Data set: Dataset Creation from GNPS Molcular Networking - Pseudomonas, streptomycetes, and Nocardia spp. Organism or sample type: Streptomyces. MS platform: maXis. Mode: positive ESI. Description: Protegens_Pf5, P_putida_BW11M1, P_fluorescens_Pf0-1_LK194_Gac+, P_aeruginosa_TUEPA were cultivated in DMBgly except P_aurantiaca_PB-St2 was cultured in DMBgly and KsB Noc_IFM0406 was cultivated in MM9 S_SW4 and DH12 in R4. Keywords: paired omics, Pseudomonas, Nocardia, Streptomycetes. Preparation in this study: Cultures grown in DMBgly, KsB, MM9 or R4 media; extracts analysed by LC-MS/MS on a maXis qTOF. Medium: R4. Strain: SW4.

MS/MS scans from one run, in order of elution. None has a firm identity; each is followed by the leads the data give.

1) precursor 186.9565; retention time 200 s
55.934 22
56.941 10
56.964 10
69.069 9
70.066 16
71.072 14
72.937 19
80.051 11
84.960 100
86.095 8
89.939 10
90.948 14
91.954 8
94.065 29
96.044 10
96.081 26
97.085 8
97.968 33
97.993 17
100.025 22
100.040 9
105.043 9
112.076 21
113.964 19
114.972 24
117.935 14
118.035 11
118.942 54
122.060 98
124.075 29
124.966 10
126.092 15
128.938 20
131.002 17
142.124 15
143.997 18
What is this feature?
Reads as iron adduct ion (FeC4H5NO4+).

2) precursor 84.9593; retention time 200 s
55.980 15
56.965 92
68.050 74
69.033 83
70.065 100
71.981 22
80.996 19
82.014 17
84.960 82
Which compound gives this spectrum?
Likely inorganic or metal-containing ion. This scan alone may not settle the call.

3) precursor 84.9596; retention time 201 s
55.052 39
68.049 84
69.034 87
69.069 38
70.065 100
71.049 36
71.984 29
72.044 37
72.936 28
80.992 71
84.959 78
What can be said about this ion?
Likely inorganic or metal-containing ion. This scan alone may not settle the call.

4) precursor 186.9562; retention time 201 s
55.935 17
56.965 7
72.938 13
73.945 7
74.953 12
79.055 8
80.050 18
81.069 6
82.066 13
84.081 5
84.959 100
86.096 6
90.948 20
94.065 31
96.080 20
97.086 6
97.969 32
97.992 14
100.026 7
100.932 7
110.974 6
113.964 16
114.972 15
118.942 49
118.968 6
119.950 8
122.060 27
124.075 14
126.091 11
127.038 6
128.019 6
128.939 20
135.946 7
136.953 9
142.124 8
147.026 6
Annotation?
Reads as iron adduct ion (FeC4H5NO4+).

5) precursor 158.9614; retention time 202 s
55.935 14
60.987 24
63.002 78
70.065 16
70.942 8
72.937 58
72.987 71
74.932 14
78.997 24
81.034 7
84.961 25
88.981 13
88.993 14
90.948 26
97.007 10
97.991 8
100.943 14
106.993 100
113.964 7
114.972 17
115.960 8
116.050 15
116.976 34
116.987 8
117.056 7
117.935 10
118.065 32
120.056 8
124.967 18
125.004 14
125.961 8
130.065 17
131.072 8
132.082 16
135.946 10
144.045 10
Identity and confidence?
Likely inorganic or metal-containing ion.

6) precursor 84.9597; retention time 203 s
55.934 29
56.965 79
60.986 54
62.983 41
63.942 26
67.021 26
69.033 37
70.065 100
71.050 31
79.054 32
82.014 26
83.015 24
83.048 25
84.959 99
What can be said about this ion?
Likely inorganic or metal-containing ion. This scan alone may not settle the call.

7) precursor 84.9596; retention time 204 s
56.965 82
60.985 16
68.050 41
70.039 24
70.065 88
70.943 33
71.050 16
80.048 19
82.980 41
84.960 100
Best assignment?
Likely inorganic or metal-containing ion.

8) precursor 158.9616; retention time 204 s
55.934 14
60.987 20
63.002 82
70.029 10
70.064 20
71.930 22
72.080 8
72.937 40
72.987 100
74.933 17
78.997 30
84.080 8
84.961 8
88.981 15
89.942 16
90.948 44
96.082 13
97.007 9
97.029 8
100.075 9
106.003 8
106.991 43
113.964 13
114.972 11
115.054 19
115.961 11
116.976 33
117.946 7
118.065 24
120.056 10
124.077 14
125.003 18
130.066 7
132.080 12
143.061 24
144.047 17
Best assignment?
Likely inorganic or metal-containing ion.
